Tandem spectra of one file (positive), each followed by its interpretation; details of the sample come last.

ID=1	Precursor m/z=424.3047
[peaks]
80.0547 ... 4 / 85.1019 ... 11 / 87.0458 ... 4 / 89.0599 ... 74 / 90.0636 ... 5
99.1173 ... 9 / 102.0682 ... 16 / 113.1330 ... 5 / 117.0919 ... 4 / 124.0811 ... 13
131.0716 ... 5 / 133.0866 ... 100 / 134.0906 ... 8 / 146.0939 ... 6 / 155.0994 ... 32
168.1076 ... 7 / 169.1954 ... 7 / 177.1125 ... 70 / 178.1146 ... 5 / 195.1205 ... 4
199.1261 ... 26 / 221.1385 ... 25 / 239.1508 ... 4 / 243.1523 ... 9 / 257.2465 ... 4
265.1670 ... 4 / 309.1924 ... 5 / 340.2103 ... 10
Fragments with one fitting formula: 169.1954 C12H25+, 133.0866 C6H13O3+, 113.1330 C8H17+, 99.1173 C7H15+, 89.0599 C4H9O2+, 85.1019 C6H13+. Often a marker: 133.0866 (polyethylene glycol unit), 89.0599 (polyethylene glycol unit); isomers are possible. Ranked ion formulas (unconfirmed): C24H42NO5+, score 0.24. Retention 412 s.

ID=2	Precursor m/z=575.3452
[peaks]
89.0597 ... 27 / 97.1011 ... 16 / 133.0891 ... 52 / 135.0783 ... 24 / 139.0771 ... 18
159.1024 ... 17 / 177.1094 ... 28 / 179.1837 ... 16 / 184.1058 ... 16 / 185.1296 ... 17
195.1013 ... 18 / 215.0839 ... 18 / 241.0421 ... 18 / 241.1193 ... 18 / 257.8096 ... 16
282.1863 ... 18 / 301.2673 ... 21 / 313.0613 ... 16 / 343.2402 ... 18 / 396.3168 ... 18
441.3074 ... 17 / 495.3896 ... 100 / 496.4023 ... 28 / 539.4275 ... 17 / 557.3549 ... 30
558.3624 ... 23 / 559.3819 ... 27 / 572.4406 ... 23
Ion formula probably C26H55O11S+. This scan alone may not settle the call. Some main peaks are unassigned, so the spectrum may be mixed. Retention 388 s.

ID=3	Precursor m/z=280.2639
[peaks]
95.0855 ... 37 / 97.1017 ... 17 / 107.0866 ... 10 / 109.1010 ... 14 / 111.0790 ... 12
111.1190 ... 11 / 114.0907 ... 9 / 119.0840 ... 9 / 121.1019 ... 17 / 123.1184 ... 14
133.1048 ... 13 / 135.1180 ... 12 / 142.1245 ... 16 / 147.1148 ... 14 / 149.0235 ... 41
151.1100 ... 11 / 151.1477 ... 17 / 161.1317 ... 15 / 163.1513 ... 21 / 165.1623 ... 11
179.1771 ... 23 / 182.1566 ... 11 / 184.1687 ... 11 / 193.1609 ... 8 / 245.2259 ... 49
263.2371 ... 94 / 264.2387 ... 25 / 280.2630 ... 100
Tentatively the lipid FA 18:2 amide (C18H33NO, [M+H]+). Retention 428 s.

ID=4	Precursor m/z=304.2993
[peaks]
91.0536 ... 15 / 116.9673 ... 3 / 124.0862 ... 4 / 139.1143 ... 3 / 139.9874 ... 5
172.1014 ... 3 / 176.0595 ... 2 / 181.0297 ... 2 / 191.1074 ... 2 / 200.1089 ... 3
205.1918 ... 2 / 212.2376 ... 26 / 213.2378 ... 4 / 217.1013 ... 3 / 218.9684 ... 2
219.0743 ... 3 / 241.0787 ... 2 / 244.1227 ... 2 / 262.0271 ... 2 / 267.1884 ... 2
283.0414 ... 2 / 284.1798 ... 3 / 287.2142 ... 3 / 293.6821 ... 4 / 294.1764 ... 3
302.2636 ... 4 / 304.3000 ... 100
Ion formula C21H38N+; adduct and structure open. Retention 538 s.

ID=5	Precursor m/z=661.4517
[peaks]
87.0435 ... 6 "C4H7O2+" / 89.0600 ... 18 "C4H9O2+" / 121.0634 ... 13 / 131.0701 ... 8 "C6H11O3+" / 133.0862 ... 36 "C6H13O3+"
147.0809 ... 7 "C10H11O+" / 165.0900 ... 8 "C10H13O2+" / 175.0977 ... 12 "C8H15O4+" / 177.1117 ... 19 "C8H17O4+" / 178.1182 ... 4
219.1253 ... 4 / 221.1365 ... 8 / 247.2062 ... 26 "C17H27O+" / 248.2084 ... 5 / 255.1553 ... 4
265.1661 ... 5 "C12H25O6+" / 273.2203 ... 7 "C19H29O+" / 283.1726 ... 4 / 289.2521 ... 4 "C20H33O+" / 291.2332 ... 21 "C19H31O2+"
292.2393 ... 5 / 309.1925 ... 4 "C14H29O7+" / 319.2184 ... 5 / 335.2587 ... 8 "C21H35O3+" / 397.2448 ... 4 "C18H37O9+"
423.3062 ... 4 / 535.3074 ... 7 / 661.4523 ... 100 "precursor"
Tentatively CCCCCCCCCc1ccc(OCCOCCOCCOCCOCCOCCOCCOCCOCCOCCO)cc1 or a related isomer (C35H64O11, [M+H]+). Estimated probability 0.50. Retention 404 s.
Ranked candidates for C35H64O11 [M+H]+: CCCCCCCCCc1ccc(OCCOCCOCCOCCOCCOCCOCCOCCOCCOCCO)cc1, p=0.24; CCCCCCCCCc1ccccc1OCCOCCOCCOCCOCCOCCOCCOCCOCCOCCO, p=0.06; CCCCCCC(C)(C)c1ccc(OCCOCCOCCOCCOCCOCCOCCOCCOCCOCCO)cc1, p=0.04; not listed, p=0.66

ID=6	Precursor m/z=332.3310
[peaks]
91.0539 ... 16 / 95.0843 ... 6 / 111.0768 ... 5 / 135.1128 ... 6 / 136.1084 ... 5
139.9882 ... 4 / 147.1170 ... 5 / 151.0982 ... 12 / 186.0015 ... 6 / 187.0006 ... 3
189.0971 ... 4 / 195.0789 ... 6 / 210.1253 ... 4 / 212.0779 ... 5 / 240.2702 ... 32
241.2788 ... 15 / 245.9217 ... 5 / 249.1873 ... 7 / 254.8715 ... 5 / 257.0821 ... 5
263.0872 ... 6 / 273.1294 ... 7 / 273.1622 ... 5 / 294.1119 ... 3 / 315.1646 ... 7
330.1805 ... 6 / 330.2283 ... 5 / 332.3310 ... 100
Tentatively Benzyl-dimethyl-tetradecylammonium, CCCCCCCCCCCCCC[N+](C)(C)Cc1ccccc1 or a related isomer (C23H42N, [M]+). Retention 552 s.

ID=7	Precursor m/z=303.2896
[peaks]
85.1010 ... 10 "C6H13+" / 89.0594 ... 30 / 90.0653 ... 3 / 91.0525 ... 13 / 91.0719 ... 3
97.1013 ... 10 "C7H13+" / 99.1165 ... 6 "C7H15+" / 107.0709 ... 100 "C4H11O3+" / 108.0724 ... 8 / 109.0972 ... 4
111.1181 ... 5 / 113.1324 ... 4 / 126.1343 ... 4 / 139.1469 ... 4 / 141.1669 ... 4
143.0817 ... 4 / 147.1145 ... 5 / 197.2261 ... 8 "C14H29+" / 198.1201 ... 3 / 198.2264 ... 4
201.0974 ... 4 / 201.1735 ... 3 / 206.1356 ... 4 / 212.2375 ... 7 / 219.1157 ... 4
287.2043 ... 4 / 287.2457 ... 4 / 303.2932 ... 13
Ion formula probably C18H39O3+. This scan alone may not settle the call. Estimated probability 0.80. Retention 464 s.
Ranked candidates for C18H38O3 [M+H]+: 2-(2-tetradecoxyethoxy)ethanol, CCCCCCCCCCCCCCOCCOCCO, p=0.09; 2-methoxy-3-tetradecoxypropan-1-ol, CCCCCCCCCCCCCCOCC(CO)OC, p=0.05; 2-(2-tetradecan-4-yloxyethoxy)ethanol, CCCCCCCCCCC(CCC)OCCOCCO, p=0.05; 2-[2-(2-pentylnonoxy)ethoxy]ethanol, CCCCCCCC(CCCCC)COCCOCCO, p=0.03; not listed, p=0.78

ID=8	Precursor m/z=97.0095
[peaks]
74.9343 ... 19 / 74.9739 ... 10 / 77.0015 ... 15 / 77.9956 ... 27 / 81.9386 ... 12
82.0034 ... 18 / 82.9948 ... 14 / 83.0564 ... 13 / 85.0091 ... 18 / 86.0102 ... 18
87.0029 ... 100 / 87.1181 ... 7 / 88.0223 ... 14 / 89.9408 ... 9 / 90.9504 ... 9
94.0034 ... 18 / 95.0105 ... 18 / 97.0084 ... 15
Ion formula probably C2H3F2O2+. This scan alone may not settle the call. Some main peaks are unassigned, so the spectrum may be mixed. Retention 600 s.

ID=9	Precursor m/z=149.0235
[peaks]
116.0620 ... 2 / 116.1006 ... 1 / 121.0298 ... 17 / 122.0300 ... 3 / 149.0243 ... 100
Ion formula C8H5O3+; adduct and structure open. This scan alone may not settle the call. Retention 396 s.

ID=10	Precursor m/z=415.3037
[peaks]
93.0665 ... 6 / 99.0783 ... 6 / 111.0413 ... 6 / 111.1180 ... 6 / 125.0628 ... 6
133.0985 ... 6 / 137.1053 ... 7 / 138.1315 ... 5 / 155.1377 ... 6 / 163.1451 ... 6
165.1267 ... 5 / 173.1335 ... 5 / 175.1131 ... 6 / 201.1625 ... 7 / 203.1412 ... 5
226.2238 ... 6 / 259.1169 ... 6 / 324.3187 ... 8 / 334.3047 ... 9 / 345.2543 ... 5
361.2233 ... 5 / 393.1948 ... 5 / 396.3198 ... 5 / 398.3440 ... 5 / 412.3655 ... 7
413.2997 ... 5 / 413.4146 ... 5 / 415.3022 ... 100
Ion formula C21H44NaO6+; adduct and structure open. This ion alone may not settle the call. Retention 393 s.

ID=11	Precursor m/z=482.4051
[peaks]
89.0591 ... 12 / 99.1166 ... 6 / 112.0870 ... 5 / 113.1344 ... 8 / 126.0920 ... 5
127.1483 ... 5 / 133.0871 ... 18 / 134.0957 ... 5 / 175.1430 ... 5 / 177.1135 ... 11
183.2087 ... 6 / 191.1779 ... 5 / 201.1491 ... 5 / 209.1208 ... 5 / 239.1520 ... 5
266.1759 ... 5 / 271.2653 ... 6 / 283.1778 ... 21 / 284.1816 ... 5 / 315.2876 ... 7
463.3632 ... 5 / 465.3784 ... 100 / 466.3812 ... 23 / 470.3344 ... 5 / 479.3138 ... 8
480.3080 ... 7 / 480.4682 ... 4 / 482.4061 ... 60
Neutral losses: NH3 to 465.3784. Fragments with one fitting formula: 127.1483 C9H19+, 99.1166 C7H15+, 89.0591 C4H9O2+. Retention 440 s.

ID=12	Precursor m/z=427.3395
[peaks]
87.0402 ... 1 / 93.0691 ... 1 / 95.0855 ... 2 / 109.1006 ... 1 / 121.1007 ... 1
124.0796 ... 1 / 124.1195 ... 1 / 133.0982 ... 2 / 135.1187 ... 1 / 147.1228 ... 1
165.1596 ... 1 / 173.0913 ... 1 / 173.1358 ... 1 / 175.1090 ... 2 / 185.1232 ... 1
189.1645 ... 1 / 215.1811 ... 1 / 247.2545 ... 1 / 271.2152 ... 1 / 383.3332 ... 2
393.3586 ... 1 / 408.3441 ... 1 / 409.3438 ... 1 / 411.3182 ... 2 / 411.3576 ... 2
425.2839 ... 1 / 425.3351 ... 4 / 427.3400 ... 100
Ion formula probably C23H48NaO5+. This ion alone may not settle the call. Retention 480 s.

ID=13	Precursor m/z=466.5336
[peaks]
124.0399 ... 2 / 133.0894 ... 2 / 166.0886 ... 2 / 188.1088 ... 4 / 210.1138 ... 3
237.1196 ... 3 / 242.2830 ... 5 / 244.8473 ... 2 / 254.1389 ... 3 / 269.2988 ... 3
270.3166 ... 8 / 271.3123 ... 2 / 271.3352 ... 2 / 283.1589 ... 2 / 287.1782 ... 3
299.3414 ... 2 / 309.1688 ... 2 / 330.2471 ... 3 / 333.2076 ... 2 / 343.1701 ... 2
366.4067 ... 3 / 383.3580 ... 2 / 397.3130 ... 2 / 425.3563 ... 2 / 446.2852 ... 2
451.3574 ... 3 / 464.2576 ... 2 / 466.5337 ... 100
Ion formula probably C32H68N+. Retention 596 s.

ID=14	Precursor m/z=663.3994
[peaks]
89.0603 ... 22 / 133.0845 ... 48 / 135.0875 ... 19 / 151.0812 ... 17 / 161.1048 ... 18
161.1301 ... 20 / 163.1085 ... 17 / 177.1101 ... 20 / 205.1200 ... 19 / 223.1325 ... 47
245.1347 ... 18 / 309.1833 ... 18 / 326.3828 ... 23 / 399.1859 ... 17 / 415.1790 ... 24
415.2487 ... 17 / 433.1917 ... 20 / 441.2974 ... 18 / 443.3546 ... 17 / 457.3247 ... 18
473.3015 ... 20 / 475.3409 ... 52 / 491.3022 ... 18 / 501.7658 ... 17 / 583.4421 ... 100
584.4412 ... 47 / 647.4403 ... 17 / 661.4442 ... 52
Neutral losses: SO3 to 583.4421. Fragments with one fitting formula: 89.0603 C4H9O2+. Often a marker: 89.0603 (polyethylene glycol unit); isomers are possible. Retention 394 s.

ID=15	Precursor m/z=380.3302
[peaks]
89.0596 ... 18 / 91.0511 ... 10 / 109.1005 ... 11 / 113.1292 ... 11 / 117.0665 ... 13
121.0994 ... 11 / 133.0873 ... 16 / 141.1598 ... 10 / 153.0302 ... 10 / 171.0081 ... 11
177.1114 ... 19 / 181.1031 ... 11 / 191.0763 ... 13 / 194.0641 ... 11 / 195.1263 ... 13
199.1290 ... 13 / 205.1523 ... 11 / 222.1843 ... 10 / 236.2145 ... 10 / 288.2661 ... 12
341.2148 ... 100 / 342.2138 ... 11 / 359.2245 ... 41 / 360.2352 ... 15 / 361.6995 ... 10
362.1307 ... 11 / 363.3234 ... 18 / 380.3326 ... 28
Fragments with one fitting formula: 109.1005 C8H13+, 89.0596 C4H9O2+. Often a marker: 89.0596 (polyethylene glycol unit); isomers are possible. Retention 394 s.

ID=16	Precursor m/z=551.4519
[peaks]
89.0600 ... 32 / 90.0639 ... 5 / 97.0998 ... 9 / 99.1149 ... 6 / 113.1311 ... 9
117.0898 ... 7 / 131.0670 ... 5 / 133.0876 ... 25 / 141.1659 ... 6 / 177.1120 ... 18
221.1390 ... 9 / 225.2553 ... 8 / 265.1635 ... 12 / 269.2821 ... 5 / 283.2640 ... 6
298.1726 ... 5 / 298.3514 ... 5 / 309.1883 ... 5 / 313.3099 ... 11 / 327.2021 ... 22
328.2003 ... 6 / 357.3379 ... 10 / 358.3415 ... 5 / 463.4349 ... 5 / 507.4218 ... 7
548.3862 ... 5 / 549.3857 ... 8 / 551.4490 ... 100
Likely formula C30H62O8 ([M+H]+, ion C30H63O8+). Retention 496 s.

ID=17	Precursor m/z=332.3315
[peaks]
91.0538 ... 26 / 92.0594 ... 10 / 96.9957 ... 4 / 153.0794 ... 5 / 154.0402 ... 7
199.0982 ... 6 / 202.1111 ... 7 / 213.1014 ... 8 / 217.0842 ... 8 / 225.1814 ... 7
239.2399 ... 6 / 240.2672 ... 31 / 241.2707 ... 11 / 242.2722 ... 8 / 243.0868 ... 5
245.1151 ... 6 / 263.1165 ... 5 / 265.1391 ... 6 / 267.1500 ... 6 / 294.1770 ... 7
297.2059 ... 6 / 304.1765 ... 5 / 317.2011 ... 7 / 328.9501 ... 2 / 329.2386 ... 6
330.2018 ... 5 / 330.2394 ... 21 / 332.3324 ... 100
Tentatively Benzyl-dimethyl-tetradecylammonium, CCCCCCCCCCCCCC[N+](C)(C)Cc1ccccc1 or a related isomer (C23H42N, [M]+). Retention 585 s.

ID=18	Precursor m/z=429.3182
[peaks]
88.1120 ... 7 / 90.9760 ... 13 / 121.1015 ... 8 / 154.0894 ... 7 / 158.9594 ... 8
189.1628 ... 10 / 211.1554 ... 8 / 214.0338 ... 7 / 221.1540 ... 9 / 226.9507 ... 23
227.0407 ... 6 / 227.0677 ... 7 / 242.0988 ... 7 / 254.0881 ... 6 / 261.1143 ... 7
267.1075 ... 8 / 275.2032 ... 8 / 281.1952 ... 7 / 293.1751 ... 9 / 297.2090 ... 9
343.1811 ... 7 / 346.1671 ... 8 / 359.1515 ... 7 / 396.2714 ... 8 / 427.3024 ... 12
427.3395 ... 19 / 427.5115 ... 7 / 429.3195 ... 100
Fragments with one fitting formula: 121.1015 C9H13+, 88.1120 C5H14N+. Retention 594 s.

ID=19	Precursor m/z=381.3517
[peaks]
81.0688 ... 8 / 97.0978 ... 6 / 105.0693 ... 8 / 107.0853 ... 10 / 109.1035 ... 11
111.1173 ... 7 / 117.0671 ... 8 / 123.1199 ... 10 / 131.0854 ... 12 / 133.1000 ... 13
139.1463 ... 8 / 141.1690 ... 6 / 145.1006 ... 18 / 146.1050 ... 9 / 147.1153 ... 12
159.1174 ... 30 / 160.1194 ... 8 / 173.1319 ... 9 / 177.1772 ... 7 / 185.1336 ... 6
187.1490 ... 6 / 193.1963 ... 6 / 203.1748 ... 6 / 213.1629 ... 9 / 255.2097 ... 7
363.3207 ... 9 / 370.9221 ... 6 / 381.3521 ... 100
Ion formula probably C28H45+. Retention 510 s.

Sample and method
Listed for the study as a whole: Homo sapiens, environmental samples
MS platform: maXis
Preparation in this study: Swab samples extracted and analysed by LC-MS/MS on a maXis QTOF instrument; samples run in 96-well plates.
Material: house floor surface
Title: Amazon skin and environmental samples
MassIVE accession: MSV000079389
